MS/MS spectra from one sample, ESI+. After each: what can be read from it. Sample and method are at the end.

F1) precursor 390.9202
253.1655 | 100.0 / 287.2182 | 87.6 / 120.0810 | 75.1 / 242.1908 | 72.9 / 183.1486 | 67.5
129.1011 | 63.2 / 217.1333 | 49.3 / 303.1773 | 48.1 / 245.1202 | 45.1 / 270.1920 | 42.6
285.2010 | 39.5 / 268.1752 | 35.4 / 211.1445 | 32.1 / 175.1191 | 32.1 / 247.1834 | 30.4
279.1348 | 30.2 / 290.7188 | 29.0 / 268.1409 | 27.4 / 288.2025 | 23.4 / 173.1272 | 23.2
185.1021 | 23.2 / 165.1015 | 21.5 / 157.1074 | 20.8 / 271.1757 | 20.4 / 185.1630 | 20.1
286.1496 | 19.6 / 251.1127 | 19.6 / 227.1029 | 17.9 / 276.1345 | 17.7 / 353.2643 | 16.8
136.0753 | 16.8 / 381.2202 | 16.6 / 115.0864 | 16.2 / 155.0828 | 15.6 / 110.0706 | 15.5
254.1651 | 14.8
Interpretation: Small ions: 165.1015 C9H13N2O+, 157.1074 C6H13N4O+, 136.0753 C8H10NO+, 120.0810 C8H10N+, 115.0864 C5H11N2O+, 110.0706 C5H8N3+. No confident formula. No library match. Eluted at 244 s.

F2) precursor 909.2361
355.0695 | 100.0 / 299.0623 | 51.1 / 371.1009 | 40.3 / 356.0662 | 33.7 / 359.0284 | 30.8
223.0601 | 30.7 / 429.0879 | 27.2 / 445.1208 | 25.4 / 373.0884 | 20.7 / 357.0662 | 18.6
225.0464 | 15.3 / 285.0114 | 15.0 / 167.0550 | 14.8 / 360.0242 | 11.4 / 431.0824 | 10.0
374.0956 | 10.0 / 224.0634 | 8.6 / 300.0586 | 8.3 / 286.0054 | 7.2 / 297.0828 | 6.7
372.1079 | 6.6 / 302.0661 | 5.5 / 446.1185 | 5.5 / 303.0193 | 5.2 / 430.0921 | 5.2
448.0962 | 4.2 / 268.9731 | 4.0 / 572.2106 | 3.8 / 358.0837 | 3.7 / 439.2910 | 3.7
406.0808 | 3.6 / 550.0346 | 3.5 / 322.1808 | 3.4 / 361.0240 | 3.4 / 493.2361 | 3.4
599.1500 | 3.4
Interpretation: Likely siloxane background ion. Estimated probability 0.95. Eluted at 675 s.

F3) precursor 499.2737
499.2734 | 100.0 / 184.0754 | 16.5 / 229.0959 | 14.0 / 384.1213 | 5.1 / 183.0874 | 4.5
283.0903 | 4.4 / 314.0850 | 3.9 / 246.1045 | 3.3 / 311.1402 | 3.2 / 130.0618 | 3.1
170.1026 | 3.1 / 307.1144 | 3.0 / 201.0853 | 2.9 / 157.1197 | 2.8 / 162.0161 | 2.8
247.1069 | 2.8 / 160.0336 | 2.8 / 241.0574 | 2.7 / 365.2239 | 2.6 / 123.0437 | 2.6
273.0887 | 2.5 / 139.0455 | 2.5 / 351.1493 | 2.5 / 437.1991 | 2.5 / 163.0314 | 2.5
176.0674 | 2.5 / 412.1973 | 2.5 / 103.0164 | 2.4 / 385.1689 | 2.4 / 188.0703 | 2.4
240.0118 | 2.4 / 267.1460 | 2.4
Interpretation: Small ions: 170.1026 C6H12N5O+, 123.0437 C7H7O2+. No confident formula. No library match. Eluted at 668 s.

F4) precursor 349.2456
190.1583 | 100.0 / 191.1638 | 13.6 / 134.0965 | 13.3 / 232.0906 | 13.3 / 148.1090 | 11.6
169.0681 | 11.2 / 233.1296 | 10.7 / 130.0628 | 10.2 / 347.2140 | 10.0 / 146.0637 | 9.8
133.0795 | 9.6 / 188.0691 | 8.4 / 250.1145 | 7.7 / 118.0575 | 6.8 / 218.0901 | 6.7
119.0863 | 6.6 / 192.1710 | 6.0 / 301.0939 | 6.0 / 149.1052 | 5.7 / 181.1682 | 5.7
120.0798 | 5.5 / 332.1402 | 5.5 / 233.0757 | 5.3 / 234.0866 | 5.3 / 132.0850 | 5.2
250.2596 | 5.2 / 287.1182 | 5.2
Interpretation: Ion C20H33N2O3+, likely [M+H]+ of C20H32N2O3; structure open. This scan alone may not settle the call. Estimated probability 0.73. Eluted at 495 s.
Peaks:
  120.0798 C8H10N+
  134.0965 C9H12N+
  181.1682 C11H21N2+ (loss of C9H12O3)
  188.0691 C11H10NO2+ (loss of C9H23NO)
  190.1583 C13H20N+ (loss of C7H13NO3)

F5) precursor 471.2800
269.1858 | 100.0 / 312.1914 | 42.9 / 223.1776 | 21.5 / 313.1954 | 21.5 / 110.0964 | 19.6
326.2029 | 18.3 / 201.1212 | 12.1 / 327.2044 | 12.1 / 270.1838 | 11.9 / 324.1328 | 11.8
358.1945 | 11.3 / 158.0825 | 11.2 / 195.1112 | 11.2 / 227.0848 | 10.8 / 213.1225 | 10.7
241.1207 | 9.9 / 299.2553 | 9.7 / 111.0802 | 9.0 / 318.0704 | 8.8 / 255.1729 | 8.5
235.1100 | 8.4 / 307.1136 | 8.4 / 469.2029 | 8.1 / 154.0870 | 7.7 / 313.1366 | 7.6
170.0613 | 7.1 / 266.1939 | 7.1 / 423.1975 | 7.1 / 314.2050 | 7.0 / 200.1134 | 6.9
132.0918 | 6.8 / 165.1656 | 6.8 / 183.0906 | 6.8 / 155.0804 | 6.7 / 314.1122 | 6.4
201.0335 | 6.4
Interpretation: Small ions: 111.0802 C7H11O+, 110.0964 C7H12N+. No confident formula. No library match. Eluted at 583 s.

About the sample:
Source: Staphylococcus aureus
Mass spectrometer: maXis
Run details: medium: BHI liquid medium; material: culture supernatant XAD16 extract; strain: JE2; method: C18 reversed phase, ESI positive, maXis Q-TOF; treatment: monoculture; setting: anaerobic culture
Data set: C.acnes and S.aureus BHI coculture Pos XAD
